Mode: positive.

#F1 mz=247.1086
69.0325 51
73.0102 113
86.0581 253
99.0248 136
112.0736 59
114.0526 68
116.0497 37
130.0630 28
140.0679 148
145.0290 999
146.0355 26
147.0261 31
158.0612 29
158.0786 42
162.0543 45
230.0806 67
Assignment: Best ion formula, uncertain: C10H19N2O3S+. This scan alone may not settle the call. Much of the strong signal is not assigned to this ion. It comes off at 61 s.

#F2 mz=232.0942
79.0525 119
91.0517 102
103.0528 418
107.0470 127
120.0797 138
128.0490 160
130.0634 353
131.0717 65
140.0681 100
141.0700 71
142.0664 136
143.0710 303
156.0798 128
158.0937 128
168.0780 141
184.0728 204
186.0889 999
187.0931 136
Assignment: Mass differences fit CH2O2 to 186.0889, C5H7NO3 to 103.0528. By mass alone: 156.0798 C11H10N+, 120.0797 C8H10N+. It comes off at 94 s.

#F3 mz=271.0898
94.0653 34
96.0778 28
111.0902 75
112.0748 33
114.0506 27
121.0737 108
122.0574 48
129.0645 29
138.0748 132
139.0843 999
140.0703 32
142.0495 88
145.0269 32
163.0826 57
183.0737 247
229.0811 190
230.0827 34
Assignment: Mass differences fit C2H2O to 229.0811. By mass alone: 142.0495 C6H8NO3+. It comes off at 98 s.

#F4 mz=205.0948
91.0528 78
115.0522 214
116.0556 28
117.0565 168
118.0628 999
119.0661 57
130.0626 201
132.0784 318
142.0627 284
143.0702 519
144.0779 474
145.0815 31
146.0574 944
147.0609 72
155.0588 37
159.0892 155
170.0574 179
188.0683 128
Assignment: Best ion formula, uncertain: C11H13N2O2+. This scan alone may not settle the call. Much of the strong signal is not assigned to this ion. It comes off at 54 s.

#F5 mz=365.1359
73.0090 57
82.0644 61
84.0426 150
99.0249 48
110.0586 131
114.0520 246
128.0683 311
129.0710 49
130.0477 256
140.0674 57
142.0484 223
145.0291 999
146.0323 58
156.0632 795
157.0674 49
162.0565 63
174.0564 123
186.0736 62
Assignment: Best ion formula, uncertain: C14H25N2O7S+. This ion alone may not settle the call. It comes off at 77 s.

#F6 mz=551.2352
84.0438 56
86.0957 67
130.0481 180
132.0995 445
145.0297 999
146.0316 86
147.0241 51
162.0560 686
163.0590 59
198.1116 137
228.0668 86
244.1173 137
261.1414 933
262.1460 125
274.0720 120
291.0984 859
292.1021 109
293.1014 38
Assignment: By mass alone: 86.0957 C5H12N+, 84.0438 C4H6NO+. It comes off at 68 s.

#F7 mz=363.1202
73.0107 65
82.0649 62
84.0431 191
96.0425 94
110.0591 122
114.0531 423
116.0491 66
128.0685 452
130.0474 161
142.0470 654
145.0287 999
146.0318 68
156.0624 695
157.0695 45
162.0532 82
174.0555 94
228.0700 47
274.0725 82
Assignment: By mass alone: 116.0491 C8H6N+, 82.0649 C5H8N+. It comes off at 95 s.

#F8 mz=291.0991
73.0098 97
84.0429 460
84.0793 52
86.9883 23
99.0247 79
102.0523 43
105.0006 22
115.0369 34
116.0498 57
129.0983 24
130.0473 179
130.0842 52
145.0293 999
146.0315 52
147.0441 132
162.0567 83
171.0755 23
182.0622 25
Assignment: Composition C11H19N2O5S+; not identified further. This scan alone may not settle the call. It comes off at 83 s.

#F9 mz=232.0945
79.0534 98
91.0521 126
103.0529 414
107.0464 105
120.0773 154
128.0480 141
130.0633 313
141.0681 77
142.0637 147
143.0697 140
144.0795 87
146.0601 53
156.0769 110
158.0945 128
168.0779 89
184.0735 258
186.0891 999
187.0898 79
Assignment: Mass differences fit CH2O2 to 186.0891, C2H2O3 to 158.0945, C5H7NO3 to 103.0529. By mass alone: 79.0534 C6H7+. It comes off at 92 s.

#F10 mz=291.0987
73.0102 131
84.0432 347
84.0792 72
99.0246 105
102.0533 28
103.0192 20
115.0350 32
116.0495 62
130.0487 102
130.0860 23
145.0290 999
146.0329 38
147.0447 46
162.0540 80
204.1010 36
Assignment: Tentatively CC=CSCC(NC(=O)CCC(N)C(=O)O)C(=O)O (C11H18N2O5S, [M+H]+). Class: Carboxylic acids and derivatives. It comes off at 84 s.
Fragment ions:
m/z 162.0540 C9H8NO2+ (C2H11NO3S lost)
m/z 147.0447 C9H7O2+ (C2H12N2O3S lost)
m/z 116.0495 C8H6N+ (C3H13NO5S lost)
m/z 84.0432 C4H6NO+
m/z 73.0102 C3H5S+
Chance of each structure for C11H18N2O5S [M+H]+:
CC=CSCC(NC(=O)CCC(N)C(=O)O)C(=O)O (0.63)
other (0.37)

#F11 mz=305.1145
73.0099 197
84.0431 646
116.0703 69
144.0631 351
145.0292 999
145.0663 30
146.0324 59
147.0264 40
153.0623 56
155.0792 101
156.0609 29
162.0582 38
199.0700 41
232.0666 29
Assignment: C12H21N2O5S+; most likely C12H20N2O5S as [M+H]+. No structure assigned. It comes off at 91 s.

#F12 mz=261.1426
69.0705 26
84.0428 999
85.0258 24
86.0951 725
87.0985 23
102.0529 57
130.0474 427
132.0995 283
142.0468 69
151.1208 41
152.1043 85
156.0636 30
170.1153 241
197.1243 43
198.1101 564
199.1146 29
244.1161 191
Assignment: Composition C11H21N2O5+; not identified further. This scan alone may not settle the call. It comes off at 57 s.

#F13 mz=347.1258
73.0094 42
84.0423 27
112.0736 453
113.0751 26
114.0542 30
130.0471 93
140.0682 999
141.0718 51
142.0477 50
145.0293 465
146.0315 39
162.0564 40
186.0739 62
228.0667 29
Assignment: C14H23N2O6S+; most likely C14H22N2O6S as [M+H]+. No structure assigned. Much of the strong signal is not assigned to this ion. It comes off at 73 s.

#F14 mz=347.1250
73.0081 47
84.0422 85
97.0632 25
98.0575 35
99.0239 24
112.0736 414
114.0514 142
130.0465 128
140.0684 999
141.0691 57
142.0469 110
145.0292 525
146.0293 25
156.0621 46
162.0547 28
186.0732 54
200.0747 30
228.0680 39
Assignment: C14H23N2O6S+; most likely C14H22N2O6S as [M+H]+. No structure assigned. It comes off at 71 s.

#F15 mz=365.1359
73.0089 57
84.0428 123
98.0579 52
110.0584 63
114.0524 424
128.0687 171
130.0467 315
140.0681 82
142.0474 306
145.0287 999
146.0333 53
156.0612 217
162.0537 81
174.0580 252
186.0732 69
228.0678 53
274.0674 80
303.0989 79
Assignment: Best ion formula, uncertain: C14H25N2O7S+. This ion alone may not settle the call. It comes off at 74 s.

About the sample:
Source given for the study: food metagenome
Mass spectrometer: maXis
Method: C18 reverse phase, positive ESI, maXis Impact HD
Material: food
Extract: ethanol-water
Title: GFOP - Food - Plate1-26;28
MassIVE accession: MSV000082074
